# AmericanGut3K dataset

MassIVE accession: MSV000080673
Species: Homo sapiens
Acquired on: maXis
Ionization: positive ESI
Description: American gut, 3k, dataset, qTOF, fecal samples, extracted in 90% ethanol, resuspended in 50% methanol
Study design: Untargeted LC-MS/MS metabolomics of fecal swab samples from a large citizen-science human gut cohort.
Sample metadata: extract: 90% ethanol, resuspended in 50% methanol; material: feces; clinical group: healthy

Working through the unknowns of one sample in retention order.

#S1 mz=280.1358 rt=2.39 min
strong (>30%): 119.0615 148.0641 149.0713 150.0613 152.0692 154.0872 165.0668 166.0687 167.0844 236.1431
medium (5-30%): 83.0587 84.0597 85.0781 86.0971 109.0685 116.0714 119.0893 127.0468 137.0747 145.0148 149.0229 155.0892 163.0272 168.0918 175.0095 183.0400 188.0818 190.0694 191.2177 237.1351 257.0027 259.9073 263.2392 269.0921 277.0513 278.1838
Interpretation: Low-mass fragments fit 116.0714 C5H10NO2+, 86.0971 C5H12N+. Often a marker: 86.0971 (leucine or isoleucine immonium); isomers are possible.

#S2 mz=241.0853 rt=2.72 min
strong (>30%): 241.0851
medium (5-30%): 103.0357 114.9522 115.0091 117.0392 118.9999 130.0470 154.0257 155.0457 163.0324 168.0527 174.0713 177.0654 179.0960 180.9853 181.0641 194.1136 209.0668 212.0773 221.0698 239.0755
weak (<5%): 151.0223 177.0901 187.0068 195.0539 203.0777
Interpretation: Losses from the precursor: C2H4O2 to 181.0641.

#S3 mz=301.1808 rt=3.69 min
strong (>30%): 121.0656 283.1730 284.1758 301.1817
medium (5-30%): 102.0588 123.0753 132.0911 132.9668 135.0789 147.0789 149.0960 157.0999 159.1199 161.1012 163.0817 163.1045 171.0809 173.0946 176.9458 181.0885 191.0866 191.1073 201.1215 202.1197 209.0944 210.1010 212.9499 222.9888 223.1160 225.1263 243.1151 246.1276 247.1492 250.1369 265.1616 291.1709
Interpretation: Ion formula C19H25O3+; adduct and structure open.

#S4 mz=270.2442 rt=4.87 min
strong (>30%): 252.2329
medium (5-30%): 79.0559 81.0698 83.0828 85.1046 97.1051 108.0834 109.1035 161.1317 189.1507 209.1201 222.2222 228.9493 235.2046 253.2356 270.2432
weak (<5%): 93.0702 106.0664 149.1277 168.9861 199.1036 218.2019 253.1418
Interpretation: Ranked ion formulas (unconfirmed): C16H32NO2+ (30% of fragment height). The first would be C16H31NO2 as [M+H]+. Under C16H32NO2+: fragment formulas: 252.2329 C16H30NO+, 222.2222 C15H28N+, 106.0664 C7H8N+, 93.0702 C7H9+, 81.0698 C6H9+.

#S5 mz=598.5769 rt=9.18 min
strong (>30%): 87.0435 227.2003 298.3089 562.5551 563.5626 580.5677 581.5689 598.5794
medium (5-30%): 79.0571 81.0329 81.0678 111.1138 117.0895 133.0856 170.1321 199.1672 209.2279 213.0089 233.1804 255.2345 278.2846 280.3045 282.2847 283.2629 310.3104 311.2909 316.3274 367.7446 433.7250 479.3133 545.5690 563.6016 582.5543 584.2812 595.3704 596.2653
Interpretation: Likely the lipid Cer 37:0;O3 (C37H75NO4, [M+H]+).

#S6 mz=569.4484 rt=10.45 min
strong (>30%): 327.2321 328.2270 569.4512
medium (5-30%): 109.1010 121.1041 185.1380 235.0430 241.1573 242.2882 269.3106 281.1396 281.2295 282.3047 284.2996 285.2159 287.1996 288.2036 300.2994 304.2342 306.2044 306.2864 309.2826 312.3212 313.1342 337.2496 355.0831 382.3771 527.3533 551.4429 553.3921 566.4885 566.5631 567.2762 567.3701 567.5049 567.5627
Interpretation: Losses from the precursor: H2O to 551.4429. Low-mass fragments fit 109.1010 C8H13+.
